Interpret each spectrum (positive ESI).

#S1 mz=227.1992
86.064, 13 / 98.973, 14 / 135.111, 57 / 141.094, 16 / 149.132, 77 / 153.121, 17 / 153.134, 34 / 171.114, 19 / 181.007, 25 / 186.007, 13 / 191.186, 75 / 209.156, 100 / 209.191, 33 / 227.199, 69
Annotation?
Ion formula C14H27O2+; adduct and structure open. This scan alone may not settle the call. Retention 1252 s.

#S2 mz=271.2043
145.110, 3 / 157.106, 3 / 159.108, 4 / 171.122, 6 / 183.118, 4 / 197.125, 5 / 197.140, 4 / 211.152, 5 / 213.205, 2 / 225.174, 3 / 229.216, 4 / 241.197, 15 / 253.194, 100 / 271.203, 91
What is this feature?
Best ion formula, uncertain: C19H27O+. Possibly formed in the source. Estimated probability 0.79. Retention 1252 s.
Peak assignments: 183.118: C14H15+ loss of C5H12O; 241.197: C18H25+ loss of CH2O; 253.194: C19H25+ loss of H2O; 271.203: C19H27O+ precursor

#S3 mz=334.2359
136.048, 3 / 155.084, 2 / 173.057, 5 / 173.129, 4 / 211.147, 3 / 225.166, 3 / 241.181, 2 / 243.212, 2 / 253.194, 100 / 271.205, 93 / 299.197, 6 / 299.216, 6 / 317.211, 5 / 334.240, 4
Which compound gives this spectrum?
Ion C20H32NO3+, likely [M+NH4]+ of C20H28O3; structure open. Estimated probability 0.85. Retention 1252 s.
Peak assignments: 253.194: C19H25+ loss of CH7NO3; 271.205: C19H27O+ loss of CH5NO2; 317.211: C20H29O3+ loss of NH3; 334.240: C20H32NO3+ precursor

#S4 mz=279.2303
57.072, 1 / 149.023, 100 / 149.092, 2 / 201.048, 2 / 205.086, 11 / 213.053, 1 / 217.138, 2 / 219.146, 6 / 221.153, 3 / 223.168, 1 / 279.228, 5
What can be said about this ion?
Ion formula C18H31O2+; adduct and structure open. This scan alone may not settle the call. Some main peaks are unassigned, so the spectrum may be mixed. Retention 1255 s.

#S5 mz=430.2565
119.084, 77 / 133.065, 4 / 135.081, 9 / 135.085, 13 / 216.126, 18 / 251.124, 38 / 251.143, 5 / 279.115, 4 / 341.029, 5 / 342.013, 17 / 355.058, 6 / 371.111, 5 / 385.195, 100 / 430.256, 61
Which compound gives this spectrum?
Ion C18H41NO8P+, likely [M+NH4]+ of C18H37O8P; structure open. This ion alone may not settle the call. Estimated probability 0.79. Retention 1256 s.
Peak assignments: 119.084: C9H11+; 133.065: C9H9O+; 135.081: C9H11O+; 385.195: C16H34O8P+ loss of C2H7N; 430.256: C18H41NO8P+ precursor

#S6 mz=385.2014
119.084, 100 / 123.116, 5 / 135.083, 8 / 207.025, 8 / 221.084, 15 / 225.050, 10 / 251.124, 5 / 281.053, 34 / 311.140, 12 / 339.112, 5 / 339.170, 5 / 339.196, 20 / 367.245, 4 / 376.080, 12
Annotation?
Best ion formula, uncertain: C23H29O5+. This ion alone may not settle the call. Estimated probability 0.81. Retention 1258 s.
Peak assignments: 119.084: C9H11+; 123.116: C9H15+; 339.196: C22H27O3+ loss of CH2O2

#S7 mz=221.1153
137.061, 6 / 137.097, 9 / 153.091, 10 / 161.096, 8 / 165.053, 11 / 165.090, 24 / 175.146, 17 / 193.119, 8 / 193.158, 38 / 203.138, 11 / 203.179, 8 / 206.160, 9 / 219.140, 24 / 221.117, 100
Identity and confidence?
Best ion formula, uncertain: C13H17O3+. Retention 1261 s.

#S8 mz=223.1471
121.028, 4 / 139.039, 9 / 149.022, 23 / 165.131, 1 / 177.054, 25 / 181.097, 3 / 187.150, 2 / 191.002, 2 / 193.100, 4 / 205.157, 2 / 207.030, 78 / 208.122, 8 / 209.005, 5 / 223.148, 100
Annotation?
Likely siloxane background ion. Estimated probability 0.95. Retention 1261 s.

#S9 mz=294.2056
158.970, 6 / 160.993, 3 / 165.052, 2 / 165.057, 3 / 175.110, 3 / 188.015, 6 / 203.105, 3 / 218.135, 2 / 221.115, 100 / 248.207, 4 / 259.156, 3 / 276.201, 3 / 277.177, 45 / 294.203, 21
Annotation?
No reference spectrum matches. Ranked ion formulas (unconfirmed): C17H28NO3+ (score 0.87, explains 44%). If C17H28NO3+: main product ions: 277.177 C17H25O3+, 221.115 C13H17O3+. Retention 1262 s.

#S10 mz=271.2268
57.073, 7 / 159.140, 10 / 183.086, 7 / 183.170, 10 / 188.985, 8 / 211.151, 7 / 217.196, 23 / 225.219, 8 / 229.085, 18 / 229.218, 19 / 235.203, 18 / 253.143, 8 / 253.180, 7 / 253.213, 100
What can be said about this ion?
Ion C16H31O3+, likely [M+H]+ of C16H30O3; structure open. Retention 1267 s.

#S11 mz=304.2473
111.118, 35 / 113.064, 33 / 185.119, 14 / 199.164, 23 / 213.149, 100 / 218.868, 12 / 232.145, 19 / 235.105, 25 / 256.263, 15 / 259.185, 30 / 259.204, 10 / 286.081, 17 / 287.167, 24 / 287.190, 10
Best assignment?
Best ion formula, uncertain: C16H34NO4+. This ion alone may not settle the call. Retention 1268 s.

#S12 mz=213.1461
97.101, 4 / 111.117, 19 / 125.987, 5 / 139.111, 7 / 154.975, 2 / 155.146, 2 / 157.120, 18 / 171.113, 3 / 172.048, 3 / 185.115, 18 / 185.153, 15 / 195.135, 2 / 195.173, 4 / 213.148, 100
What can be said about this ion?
Ion formula C12H21O3+; adduct and structure open. This scan alone may not settle the call. Retention 1271 s.

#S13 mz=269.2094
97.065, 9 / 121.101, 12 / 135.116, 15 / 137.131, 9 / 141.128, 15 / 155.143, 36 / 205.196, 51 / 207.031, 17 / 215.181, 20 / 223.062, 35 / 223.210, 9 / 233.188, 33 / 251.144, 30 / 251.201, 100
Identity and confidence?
Best ion formula, uncertain: C16H29O3+. Estimated probability 0.86. Retention 1272 s.
Peak assignments: 97.065: C6H9O+ loss of C10H20O2; 121.101: C9H13+ loss of C7H16O3; 135.116: C10H15+ loss of C6H14O3; 141.128: C9H17O+ loss of C7H12O2; 155.143: C10H19O+ loss of C6H10O2; 205.196: C15H25+ loss of CH2O2 + H2O; 215.181: C16H23+ loss of 3 H2O; 233.188: C16H25O+ loss of 2 H2O; 251.201: C16H27O2+ loss of H2O

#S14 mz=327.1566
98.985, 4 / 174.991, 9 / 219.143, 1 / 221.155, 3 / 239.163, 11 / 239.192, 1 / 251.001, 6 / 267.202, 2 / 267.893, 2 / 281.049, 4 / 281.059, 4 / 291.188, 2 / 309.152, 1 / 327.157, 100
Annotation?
Ion formula C18H24NaO4+; adduct and structure open. This ion alone may not settle the call. Retention 1275 s.

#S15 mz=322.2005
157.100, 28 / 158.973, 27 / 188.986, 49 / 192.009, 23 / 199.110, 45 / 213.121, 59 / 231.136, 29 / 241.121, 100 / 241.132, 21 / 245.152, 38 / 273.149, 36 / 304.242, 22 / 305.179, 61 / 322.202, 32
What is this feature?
Best ion formula, uncertain: C18H28NO4+. This scan alone may not settle the call. Some main peaks are unassigned, so the spectrum may be mixed. Retention 1276 s.

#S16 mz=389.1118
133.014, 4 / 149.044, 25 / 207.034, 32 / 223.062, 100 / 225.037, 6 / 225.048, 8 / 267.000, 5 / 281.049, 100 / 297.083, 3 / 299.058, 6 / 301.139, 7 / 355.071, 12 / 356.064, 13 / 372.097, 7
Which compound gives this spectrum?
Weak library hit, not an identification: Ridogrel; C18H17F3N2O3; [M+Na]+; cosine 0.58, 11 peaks. No formula scored well. Retention 1276 s.

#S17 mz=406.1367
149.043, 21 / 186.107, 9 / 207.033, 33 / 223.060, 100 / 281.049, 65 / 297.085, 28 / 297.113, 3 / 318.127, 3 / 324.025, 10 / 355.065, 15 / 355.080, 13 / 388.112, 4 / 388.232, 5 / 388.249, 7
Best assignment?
Likely siloxane background ion. Estimated probability 0.95. Retention 1277 s.

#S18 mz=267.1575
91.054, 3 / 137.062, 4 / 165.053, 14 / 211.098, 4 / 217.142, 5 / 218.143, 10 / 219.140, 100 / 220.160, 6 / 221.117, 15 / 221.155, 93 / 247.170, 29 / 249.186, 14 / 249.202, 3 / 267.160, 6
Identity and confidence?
Ion C15H23O4+, likely [M+H]+ of C15H22O4; structure open. Estimated probability 0.75. Retention 1277 s.
Peak assignments: 165.053: C9H9O3+ loss of C6H14O; 211.098: C11H15O4+ loss of C4H8; 217.142: C11H21O4+ loss of C4H2; 219.140: C14H19O2+ loss of CH4O2; 221.117: C13H17O3+ loss of C2H6O; 221.155: C14H21O2+ loss of CH2O2; 267.160: C15H23O4+ precursor

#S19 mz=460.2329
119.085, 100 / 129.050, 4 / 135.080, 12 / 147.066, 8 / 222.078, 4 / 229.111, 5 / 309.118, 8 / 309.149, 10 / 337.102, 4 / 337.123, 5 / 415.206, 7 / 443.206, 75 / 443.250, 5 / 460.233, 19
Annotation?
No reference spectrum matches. Ranked ion formulas (unconfirmed): C26H32F2NO4+ (score 0.20, explains 88%); C20H34N3O9+ (score 0.14, explains 85%); C18H39NO10P+ (score 0.11, explains 87%). Losses from the precursor: NH3 to 443.206. Retention 1283 s.

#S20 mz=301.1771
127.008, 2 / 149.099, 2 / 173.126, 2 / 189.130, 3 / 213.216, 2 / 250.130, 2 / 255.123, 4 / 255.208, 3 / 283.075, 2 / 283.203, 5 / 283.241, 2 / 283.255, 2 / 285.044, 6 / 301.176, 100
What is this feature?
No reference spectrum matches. No formula scored well. Retention 1284 s.

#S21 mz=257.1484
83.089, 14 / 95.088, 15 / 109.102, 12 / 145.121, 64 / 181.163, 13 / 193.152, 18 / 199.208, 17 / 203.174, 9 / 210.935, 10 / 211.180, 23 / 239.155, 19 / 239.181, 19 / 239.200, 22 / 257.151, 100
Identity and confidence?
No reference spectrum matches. No formula scored well. Small ions: 109.102 C8H13+. Retention 1285 s.

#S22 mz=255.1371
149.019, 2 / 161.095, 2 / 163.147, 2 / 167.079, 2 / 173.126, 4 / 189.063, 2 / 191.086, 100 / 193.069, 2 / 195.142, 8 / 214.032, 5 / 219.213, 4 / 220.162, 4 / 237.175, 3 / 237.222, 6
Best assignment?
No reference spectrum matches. Ranked ion formulas (unconfirmed): C17H19O2+ (score 0.36, explains 34%). Retention 1286 s.

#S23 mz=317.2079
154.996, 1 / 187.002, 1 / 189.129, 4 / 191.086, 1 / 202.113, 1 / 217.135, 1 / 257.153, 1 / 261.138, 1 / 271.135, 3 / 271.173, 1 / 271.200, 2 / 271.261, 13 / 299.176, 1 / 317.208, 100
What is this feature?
Best ion formula, uncertain: C20H29O3+. This scan alone may not settle the call. Retention 1291 s.

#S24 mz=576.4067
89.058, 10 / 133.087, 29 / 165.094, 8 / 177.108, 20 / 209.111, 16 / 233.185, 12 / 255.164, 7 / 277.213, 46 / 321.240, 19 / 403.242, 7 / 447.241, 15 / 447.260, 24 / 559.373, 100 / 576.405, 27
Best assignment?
Ion formula C30H58NO9+; adduct and structure open. This scan alone may not settle the call. Retention 1293 s.

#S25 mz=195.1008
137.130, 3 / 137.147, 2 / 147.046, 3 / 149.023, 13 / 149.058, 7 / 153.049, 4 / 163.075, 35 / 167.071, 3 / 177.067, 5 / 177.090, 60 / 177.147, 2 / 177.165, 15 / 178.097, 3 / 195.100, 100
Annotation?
Best ion formula, uncertain: C11H15O3+. Estimated probability 0.61. Retention 1293 s.
Peak assignments: 163.075: C10H11O2+ loss of CH4O; 167.071: C9H11O3+ loss of C2H4; 177.090: C11H13O2+ loss of H2O; 195.100: C11H15O3+ precursor

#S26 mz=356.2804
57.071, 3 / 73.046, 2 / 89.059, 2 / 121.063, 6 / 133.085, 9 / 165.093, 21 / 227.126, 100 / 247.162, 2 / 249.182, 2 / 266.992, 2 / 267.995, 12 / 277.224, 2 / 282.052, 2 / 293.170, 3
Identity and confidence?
[M+NH4]+ of C20H34O4, probably CC(C)(C)CC(C)(C)c1ccc(OCCOCCOCCO)cc1. Class: Benzene and substituted derivatives. This scan alone may not settle the call. Estimated probability 0.71. Retention 1294 s.
Structure candidates for C20H34O4 [M+NH4]+, most likely first: CC(C)(C)CC(C)(C)c1ccc(OCCOCCOCCO)cc1, p=0.71; other, p=0.29
Peak assignments: 227.126: C12H19O4+ from *c1ccc(OCCOCCOCCO)cc1

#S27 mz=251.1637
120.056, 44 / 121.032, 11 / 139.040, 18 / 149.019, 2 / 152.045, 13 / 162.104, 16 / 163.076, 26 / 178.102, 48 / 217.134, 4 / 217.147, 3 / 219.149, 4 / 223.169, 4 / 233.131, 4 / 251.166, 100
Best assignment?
Best ion formula, uncertain: C15H23O3+. This ion alone may not settle the call. Estimated probability 0.70. Retention 1296 s.
Peak assignments: 139.040: C7H7O3+ loss of C8H16; 163.076: C10H11O2+ loss of C5H12O; 223.169: C14H23O2+ loss of CO; 251.166: C15H23O3+ precursor

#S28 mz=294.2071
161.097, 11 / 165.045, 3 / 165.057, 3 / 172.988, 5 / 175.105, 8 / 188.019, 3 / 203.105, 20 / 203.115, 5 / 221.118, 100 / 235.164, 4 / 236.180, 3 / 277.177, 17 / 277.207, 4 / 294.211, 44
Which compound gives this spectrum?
Ion formula C17H28NO3+; adduct and structure open. This scan alone may not settle the call. Estimated probability 0.93. Retention 1300 s.
Peak assignments: 161.097: C11H13O+ loss of C6H15NO2; 221.118: C13H17O3+ loss of C4H11N

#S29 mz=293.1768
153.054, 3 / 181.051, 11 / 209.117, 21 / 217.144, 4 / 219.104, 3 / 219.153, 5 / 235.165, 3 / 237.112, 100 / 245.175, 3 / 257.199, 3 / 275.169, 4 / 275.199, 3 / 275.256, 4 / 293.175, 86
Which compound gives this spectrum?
Ion C17H25O4+, likely [M+H]+ of C17H24O4; structure open. This scan alone may not settle the call. Estimated probability 0.71. Retention 1302 s.
Peak assignments: 181.051: C9H9O4+ loss of C8H16; 209.117: C12H17O3+ loss of C5H8O; 217.144: C11H21O4+ loss of C6H4; 237.112: C13H17O4+ loss of C4H8; 293.175: C17H25O4+ precursor

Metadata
MS platform: TripleTOF 5600
Study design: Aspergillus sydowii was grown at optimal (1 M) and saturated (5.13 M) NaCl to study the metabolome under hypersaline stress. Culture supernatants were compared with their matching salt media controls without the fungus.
Run type: medium control
Method: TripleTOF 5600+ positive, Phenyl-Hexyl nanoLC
Material: culture medium
Treatment: 5.13 M NaCl
Project: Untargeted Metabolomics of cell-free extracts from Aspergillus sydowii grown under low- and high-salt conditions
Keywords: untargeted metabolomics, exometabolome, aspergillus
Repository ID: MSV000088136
